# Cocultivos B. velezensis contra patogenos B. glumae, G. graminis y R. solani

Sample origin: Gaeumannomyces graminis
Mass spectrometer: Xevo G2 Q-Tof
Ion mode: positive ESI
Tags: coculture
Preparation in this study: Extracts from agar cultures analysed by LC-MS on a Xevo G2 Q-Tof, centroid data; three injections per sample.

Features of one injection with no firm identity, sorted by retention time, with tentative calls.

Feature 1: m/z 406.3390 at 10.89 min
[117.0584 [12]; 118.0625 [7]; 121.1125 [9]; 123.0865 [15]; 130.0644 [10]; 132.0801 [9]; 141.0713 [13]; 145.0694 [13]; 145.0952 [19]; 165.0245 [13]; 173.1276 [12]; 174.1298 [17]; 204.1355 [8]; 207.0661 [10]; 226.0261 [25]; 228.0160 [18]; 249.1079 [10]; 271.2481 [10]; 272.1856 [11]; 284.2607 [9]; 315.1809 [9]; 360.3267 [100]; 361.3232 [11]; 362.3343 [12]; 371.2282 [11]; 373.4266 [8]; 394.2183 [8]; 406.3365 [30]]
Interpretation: Fragments with one fitting formula: 141.0713 C11H9+.

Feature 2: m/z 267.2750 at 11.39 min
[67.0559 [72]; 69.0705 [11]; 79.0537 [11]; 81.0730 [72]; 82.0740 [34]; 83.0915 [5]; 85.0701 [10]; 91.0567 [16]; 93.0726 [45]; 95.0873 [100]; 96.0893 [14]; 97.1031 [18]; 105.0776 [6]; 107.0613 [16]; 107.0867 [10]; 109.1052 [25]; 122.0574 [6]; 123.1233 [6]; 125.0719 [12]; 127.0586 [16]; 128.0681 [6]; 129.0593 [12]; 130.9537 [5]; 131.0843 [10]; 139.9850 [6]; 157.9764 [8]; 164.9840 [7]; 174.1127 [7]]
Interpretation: No annotation.

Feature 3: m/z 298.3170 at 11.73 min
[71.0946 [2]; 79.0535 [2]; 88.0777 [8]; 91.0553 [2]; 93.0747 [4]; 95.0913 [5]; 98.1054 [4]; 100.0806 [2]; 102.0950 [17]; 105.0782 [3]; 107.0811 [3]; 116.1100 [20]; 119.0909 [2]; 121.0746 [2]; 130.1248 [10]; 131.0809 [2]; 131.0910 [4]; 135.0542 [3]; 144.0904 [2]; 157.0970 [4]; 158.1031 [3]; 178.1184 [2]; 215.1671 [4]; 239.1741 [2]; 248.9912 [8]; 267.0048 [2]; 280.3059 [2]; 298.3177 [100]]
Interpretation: Precursor loses H2O to 280.3059. Fragments with one fitting formula: 91.0553 C7H7+.

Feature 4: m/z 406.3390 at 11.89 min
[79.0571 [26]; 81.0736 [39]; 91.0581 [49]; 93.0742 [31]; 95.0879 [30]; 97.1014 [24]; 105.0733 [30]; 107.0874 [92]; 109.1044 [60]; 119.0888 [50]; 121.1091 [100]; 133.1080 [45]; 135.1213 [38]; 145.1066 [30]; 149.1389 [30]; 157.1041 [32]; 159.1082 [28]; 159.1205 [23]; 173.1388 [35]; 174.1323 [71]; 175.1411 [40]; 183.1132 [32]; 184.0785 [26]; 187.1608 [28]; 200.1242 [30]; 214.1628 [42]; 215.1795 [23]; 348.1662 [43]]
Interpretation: Fragments with one fitting formula: 97.1014 C7H13+.

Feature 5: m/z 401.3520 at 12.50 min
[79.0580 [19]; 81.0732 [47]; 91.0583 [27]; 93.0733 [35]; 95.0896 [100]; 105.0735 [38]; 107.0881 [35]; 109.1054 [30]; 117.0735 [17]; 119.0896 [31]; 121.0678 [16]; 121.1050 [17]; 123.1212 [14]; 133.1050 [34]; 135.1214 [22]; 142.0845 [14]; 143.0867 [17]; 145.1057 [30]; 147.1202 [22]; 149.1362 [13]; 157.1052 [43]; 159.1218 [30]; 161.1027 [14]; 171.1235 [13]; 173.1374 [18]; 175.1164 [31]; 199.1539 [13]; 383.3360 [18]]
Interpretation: Fragments with one fitting formula: 143.0867 C11H11+.

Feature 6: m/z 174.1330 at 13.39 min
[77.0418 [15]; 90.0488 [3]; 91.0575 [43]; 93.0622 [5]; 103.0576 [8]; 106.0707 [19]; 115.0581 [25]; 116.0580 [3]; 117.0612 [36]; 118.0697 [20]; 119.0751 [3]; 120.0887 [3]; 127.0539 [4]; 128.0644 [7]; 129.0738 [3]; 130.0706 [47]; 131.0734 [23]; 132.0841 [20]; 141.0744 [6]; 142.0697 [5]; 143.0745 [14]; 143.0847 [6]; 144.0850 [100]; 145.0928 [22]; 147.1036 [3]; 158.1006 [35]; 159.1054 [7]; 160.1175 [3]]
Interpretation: Precursor loses C4H8 to 118.0697, C3H9N to 115.0581, C5H8 to 106.0707.

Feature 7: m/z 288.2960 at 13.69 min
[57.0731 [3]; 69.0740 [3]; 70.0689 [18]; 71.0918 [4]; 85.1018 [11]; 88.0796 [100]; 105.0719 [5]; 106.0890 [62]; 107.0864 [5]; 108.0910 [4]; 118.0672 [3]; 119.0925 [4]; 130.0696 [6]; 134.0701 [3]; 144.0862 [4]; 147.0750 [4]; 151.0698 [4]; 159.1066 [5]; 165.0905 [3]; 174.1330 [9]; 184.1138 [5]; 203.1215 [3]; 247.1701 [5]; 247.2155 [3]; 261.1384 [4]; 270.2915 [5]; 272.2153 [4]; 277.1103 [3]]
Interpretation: Fragments with one fitting formula: 85.1018 C6H13+.

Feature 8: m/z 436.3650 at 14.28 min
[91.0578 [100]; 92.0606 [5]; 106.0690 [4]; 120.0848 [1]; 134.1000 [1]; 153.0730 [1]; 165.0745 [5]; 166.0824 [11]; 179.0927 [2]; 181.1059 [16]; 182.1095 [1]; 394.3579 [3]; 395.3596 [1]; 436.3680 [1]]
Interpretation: Ranked ion formulas (unconfirmed): C27H50NOS+ (score 0.22, explains 81%).

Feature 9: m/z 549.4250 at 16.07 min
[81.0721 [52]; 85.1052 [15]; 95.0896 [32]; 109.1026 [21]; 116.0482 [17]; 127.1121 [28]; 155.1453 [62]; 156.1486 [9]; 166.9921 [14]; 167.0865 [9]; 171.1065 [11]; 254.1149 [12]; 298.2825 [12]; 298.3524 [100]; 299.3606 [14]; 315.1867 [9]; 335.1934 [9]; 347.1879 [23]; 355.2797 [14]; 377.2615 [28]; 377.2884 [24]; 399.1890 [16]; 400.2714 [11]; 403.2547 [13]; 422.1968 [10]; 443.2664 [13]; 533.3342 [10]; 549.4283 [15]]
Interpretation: Fragments with one fitting formula: 109.1026 C8H13+.
